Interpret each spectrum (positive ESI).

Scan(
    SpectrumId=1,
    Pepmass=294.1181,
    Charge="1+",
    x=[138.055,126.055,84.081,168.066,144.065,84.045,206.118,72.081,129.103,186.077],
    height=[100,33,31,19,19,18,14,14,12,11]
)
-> [M+H]+ of C11H19NO8; probably N-Acetylmuramic Acid, CC(=O)NC1C(O)OC(CO)C(O)C1OC(C)C(=O)O or a near isomer. Confidence 0.83. Retention time: 0.4 min.
Fragment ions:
- 72.081 = C4H10N+
- 84.045 = C4H6NO+
- 84.081 = C5H10N+
- 126.055 = C6H8NO2+
- 138.055 = C7H8NO2+
- 144.065 = C6H10NO3+
- 168.066 = C8H10NO3+
- 186.077 = C8H12NO4+
Ranked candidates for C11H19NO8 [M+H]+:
- N-Acetylmuramic Acid, CC(=O)NC1C(O)OC(CO)C(O)C1OC(C)C(=O)O 0.59
- none of these 0.41

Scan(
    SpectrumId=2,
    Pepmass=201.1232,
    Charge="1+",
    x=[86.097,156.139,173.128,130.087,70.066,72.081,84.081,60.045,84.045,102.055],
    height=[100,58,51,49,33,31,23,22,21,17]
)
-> Tentative composition C9H17N2O3+. Likely class: Carboxylic acids and derivatives. Confidence 0.80. Retention time: 0.5 min.
Fragment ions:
- 60.045 = C2H6NO+
- 70.066 = C4H8N+
- 72.081 = C4H10N+
- 84.045 = C4H6NO+
- 84.081 = C5H10N+
- 86.097 = C5H12N+
- 102.055 = C4H8NO2+ loss of C5H9NO
- 130.087 = C6H12NO2+ loss of C3H5NO
- 173.128 = C8H17N2O2+ loss of CO

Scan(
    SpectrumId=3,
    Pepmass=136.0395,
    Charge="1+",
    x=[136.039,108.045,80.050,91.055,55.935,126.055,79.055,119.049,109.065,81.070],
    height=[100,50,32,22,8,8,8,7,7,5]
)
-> [M+H-H2O]+ of C7H7NO3, probably 5-Aminosalicylic acid, Nc1ccc(O)c(C(=O)O)c1. Confidence 0.89. Retention time: 0.8 min.
Fragment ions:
- 80.050 = C5H6N+ loss of C2O2
- 108.045 = C6H6NO+ loss of CO
- 136.039 = C7H6NO2+ precursor
Ranked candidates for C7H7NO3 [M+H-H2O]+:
- 5-Aminosalicylic acid, Nc1ccc(O)c(C(=O)O)c1 0.89
- none of these 0.11

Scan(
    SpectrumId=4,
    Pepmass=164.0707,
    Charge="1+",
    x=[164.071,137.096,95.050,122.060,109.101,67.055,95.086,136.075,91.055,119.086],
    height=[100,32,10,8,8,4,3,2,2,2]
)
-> Composition C9H10NO2+; not identified further. This scan alone may not settle the call. Retention time: 2.5 min.

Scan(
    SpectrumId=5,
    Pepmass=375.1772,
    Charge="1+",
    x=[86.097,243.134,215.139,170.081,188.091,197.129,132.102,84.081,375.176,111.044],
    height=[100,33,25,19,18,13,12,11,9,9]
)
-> Fragments with one fitting formula: 170.081 C8H12NO3+, 132.102 C6H14NO2+, 111.044 C6H7O2+, 86.097 C5H12N+, 84.081 C5H10N+. Often a marker: 86.097 (leucine or isoleucine immonium); isomers are possible. Retention time: 2.8 min.

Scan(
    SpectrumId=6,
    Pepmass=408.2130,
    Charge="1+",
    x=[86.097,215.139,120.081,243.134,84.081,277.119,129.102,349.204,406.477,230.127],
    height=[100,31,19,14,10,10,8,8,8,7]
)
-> [M+H]+ of C20H29N3O6; a weak lead is Ile-Glu-Phe, CCC(C)C(N)C(=O)NC(CCC(=O)O)C(=O)NC(Cc1ccccc1)C(=O)O or something close to it. Confidence 0.52. Retention time: 2.9 min.
Fragment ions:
- 84.081 = C5H10N+
- 86.097 = C5H12N+
- 120.081 = C8H10N+
- 129.102 = C6H13N2O+
- 215.139 = C10H19N2O3+
- 243.134 = C11H19N2O4+
- 277.119 = C14H17N2O4+
Ranked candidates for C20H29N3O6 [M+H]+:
- Ile-Glu-Phe, CCC(C)C(N)C(=O)NC(CCC(=O)O)C(=O)NC(Cc1ccccc1)C(=O)O 0.34
- Leu-Glu-Phe, CC(C)CC(N)C(=O)NC(CCC(=O)O)C(=O)NC(Cc1ccccc1)C(=O)O 0.09
- Glu-Ile-Phe, CCC(C)C(NC(=O)C(N)CCC(=O)O)C(=O)NC(Cc1ccccc1)C(=O)O 0.04
- none of these 0.53

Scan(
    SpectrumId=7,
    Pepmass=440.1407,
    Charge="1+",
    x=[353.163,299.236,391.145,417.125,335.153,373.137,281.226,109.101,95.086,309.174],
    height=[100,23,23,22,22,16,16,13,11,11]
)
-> Fragments with one fitting formula: 109.101 C8H13+, 95.086 C7H11+. Retention time: 3.6 min.

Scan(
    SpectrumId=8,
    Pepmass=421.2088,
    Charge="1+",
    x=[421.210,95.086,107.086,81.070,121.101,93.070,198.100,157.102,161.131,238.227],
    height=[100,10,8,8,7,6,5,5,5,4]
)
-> Likely formula C23H30N2O4 ([M+Na]+, ion C23H30N2NaO4+). Another ion of the same compound would help confirm this. Confidence 0.79. Retention time: 4.3 min.
Fragment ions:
- 81.070 = C6H9+
- 93.070 = C7H9+
- 95.086 = C7H11+
- 107.086 = C8H11+
- 121.101 = C9H13+
- 157.102 = C12H13+
- 198.100 = C9H14N2O3+•
- 421.210 = C23H30N2NaO4+ precursor

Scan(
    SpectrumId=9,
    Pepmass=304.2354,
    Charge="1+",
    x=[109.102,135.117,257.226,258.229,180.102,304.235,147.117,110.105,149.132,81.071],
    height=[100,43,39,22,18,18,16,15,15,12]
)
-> Mass differences fit CH2O2 to 258.229. Fragments with one fitting formula: 149.132 C11H17+, 135.117 C10H15+, 109.102 C8H13+. Retention time: 6.0 min.

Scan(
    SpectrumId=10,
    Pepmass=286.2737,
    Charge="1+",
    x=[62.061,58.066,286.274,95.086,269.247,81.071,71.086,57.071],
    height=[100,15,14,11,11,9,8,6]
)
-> [M+H]+ of C17H35NO2; a weak lead is Pentadecanoyl Ethanolamide, CCCCCCCCCCCCCCC(=O)NCCO or something close to it. Likely class: Organonitrogen compounds. Confidence 0.55. Retention time: 6.8 min.
Fragment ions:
- 57.071 = C4H9+
- 58.066 = C3H8N+
- 62.061 = C2H8NO+
- 71.086 = C5H11+
- 81.071 = C6H9+
- 95.086 = C7H11+
- 269.247 = C17H33O2+ loss of NH3
- 286.274 = C17H36NO2+ precursor
Ranked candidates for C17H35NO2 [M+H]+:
- Pentadecanoyl Ethanolamide, CCCCCCCCCCCCCCC(=O)NCCO 0.55
- none of these 0.45

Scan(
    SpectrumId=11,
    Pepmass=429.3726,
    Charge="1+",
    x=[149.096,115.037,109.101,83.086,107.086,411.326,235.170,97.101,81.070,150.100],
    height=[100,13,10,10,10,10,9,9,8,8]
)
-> Tentative composition C29H49O2+. Confidence 0.80. Retention time: 6.9 min.
Fragment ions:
- 81.070 = C6H9+
- 83.086 = C6H11+
- 97.101 = C7H13+
- 107.086 = C8H11+
- 109.101 = C8H13+
- 149.096 = C10H13O+
- 235.170 = C15H23O2+

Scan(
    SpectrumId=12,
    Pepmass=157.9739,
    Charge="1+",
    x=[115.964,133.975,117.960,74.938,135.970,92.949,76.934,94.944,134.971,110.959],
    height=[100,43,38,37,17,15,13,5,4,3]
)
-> Reads as inorganic or metal-containing ion. Confidence 0.80. Retention time: 12.0 min.

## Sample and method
Organism or sample type: Rattus norvegicus
MS platform: Q Exactive
Study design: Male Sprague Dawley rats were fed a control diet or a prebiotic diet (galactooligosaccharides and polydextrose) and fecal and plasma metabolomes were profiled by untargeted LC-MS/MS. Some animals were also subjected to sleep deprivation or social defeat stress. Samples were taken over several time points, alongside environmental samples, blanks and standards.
Sample metadata: time: time point 2; strain: Sprague Dawley; method: C18 reverse phase, positive mode, Q Exactive; treatment: control diet; latitude and longitude as deposited: 42.06 N, 87.67 W; extract: methanol-water methanol-water (1:1); material: feces
Study: ONR Primary - Stool and Plasma
Repository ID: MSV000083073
